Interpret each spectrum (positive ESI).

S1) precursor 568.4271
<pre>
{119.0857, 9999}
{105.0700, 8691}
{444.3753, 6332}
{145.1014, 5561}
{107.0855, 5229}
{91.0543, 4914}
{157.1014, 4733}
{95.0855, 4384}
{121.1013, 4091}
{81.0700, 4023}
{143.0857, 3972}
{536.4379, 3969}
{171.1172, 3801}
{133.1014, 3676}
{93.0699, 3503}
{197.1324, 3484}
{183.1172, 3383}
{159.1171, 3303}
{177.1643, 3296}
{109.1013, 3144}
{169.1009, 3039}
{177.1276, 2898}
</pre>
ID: Low-mass fragments fit 171.1172 C13H15+, 169.1009 C13H13+, 159.1171 C12H15+, 157.1014 C12H13+, 145.1014 C11H13+, 143.0857 C11H11+, 133.1014 C10H13+, 121.1013 C9H13+, 119.0857 C9H11+, 109.1013 C8H13+, 107.0855 C8H11+, 105.0700 C8H9+, 95.0855 C7H11+, 93.0699 C7H9+, 91.0543 C7H7+, 81.0700 C6H9+. Tentative formulas, best first: C38H54N3O+ 0.31. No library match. Retention 24.2 min.

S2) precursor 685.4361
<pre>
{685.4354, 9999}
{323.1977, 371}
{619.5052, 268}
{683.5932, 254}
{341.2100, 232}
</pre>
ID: Ion formula C42H63NaO4P+; adduct and structure open. This ion alone may not settle the call. Retention 24.7 min.

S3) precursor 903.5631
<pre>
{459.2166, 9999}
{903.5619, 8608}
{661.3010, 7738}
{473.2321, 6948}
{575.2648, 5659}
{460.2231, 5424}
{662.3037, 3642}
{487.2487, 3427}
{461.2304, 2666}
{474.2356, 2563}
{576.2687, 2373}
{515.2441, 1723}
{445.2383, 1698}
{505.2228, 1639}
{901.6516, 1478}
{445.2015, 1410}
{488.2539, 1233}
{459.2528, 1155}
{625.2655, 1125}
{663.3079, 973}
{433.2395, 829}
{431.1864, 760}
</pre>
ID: Best ion formula, uncertain: C55H75N4O7+. Retention 25.3 min.
Assigned peaks: 903.5619 = C55H75N4O7+ (precursor); 661.3010 = C39H41N4O6+; 625.2655 = C35H37N4O7+; 575.2648 = C35H35N4O4+; 473.2321 = C30H33O5+; 461.2304 = C24H33N2O7+; 460.2231 = C27H30N3O4+; 459.2528 = C30H35O4+; 459.2166 = C29H31O5+

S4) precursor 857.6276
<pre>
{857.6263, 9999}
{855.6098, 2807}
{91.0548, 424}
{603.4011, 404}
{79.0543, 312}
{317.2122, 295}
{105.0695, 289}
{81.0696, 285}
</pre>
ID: Low-mass fragments fit 105.0695 C8H9+, 91.0548 C7H7+, 81.0696 C6H9+, 79.0543 C6H7+. No formula scored well. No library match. Retention 24.6 min.

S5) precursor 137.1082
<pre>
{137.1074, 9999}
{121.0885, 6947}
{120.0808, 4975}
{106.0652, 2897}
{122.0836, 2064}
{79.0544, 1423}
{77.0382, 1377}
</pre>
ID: Ion C8H13N2+, likely [M+H]+ of C8H12N2; structure open. Retention 26.1 min.
Assigned peaks: 137.1074 = C8H13N2+ (precursor); 122.0836 = C7H10N2+•; 121.0885 = C8H11N+•; 120.0808 = C8H10N+ (loss of NH3); 106.0652 = C7H8N+ (loss of CH5N); 79.0544 = C6H7+ (loss of C2H6N2); 77.0382 = C6H5+ (loss of C2H8N2)

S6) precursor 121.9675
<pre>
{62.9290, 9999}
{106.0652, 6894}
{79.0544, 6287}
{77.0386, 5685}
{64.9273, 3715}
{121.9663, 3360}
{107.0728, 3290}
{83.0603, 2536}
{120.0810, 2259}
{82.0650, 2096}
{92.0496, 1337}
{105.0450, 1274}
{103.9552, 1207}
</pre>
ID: No formula scored well. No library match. Retention 26.9 min.

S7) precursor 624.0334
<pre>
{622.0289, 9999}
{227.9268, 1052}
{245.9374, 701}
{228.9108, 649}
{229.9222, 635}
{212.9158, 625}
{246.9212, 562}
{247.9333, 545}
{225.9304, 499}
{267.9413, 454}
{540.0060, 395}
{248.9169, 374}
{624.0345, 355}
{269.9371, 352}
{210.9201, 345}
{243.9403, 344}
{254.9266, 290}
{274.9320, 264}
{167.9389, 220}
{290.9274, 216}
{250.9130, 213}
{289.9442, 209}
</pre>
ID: Reads as inorganic or metal-containing ion. Retention 28.0 min.

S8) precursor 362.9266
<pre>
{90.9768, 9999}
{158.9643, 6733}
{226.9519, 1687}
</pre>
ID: Likely salt cluster ion: C5H5O10Na6+. Retention 27.4 min.

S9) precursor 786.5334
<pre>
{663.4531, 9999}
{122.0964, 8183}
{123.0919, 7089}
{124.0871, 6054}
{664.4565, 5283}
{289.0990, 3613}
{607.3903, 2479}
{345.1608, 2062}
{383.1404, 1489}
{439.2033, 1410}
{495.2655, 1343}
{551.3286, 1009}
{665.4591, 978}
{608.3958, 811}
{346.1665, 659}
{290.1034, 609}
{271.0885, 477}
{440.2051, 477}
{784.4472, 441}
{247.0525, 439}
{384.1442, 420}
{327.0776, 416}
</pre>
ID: Low-mass fragments fit 124.0871 C6H10N3+, 123.0919 C7H11N2+, 122.0964 C8H12N+. No formula scored well. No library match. Retention 24.8 min.

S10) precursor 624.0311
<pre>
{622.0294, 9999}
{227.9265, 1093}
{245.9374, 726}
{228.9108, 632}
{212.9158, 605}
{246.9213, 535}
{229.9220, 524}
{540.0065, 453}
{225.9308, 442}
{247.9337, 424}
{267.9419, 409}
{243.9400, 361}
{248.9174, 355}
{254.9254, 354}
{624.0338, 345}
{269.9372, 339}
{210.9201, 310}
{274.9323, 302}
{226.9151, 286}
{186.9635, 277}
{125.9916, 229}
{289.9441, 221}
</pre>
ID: Reads as inorganic or metal-containing ion. Retention 29.7 min.

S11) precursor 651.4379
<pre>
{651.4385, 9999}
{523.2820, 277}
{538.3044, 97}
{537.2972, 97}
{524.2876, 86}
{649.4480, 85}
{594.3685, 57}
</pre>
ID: Tentative formulas, best first: C39H59N2O6+ 0.25. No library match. Retention 24.2 min.

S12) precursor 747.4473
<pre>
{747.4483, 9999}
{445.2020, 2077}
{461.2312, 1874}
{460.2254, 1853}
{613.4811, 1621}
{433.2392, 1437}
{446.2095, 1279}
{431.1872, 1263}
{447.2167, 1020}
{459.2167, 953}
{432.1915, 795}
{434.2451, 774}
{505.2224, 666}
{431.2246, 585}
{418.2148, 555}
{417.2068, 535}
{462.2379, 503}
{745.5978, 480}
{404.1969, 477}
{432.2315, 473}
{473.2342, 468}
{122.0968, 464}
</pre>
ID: Low-mass fragments fit 122.0968 C8H12N+. No formula scored well. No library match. Retention 24.2 min.

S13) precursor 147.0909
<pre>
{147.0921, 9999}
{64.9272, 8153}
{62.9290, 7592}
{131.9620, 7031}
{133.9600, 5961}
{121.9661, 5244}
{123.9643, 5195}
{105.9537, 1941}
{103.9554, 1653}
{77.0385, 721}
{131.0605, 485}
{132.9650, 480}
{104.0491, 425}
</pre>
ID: Reads as inorganic or metal-containing ion. Retention 27.2 min.

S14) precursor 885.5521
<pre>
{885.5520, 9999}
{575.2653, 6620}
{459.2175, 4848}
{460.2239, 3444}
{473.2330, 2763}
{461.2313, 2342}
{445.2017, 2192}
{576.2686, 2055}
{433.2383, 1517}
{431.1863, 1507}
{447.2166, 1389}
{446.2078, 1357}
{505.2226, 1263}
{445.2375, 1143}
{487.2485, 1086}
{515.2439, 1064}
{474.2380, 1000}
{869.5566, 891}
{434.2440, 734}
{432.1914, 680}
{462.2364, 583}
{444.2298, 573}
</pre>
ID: Best ion formula, uncertain: C55H73N4O6+. Retention 25.9 min.
Assigned peaks: 885.5520 = C55H73N4O6+ (precursor); 575.2653 = C35H35N4O4+; 505.2226 = C31H29N4O3+; 460.2239 = C27H30N3O4+; 447.2166 = C28H31O5+; 446.2078 = C26H28N3O4+; 444.2298 = C27H30N3O3+
Possible structures for C55H72N4O6 [M+H]+ (probability): C=CC1=C(C)C2=NC1=CC1=NC(=C(CC)C1=CO)C=C1N=C3C(=C1C)C(=O)C(C(=O)OC)C3=C1NC(=C2)C(C)C1CCC(=O)OCC=C(C)CCCC(C)CCCC(C)CCCC(C)C 0.07; C=Cc1c(C)c2cc3nc(c4c5[nH]c(cc6nc(cc1[nH]2)C(C)=C6CC)c(C)c5C(=O)C4C(=O)OC)C(CCC(=O)OCC=C(C)CCCC(C)CCC(=O)C(C)CCCC(C)C)C3C (in silico) 0.03; none of these 0.90

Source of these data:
Species: Pseudo-nitzschia multistriata
MS platform: Bruker Daltonics maXis series
Preparation in this study: Cells filtered, lyophilized, sequentially extracted with dichloromethane, dichloromethane:methanol 1:1 and methanol; C18 UPLC, water/acetonitrile with formic acid, positive ESI, Bruker maXis QToF data-dependent MS/MS.
Sample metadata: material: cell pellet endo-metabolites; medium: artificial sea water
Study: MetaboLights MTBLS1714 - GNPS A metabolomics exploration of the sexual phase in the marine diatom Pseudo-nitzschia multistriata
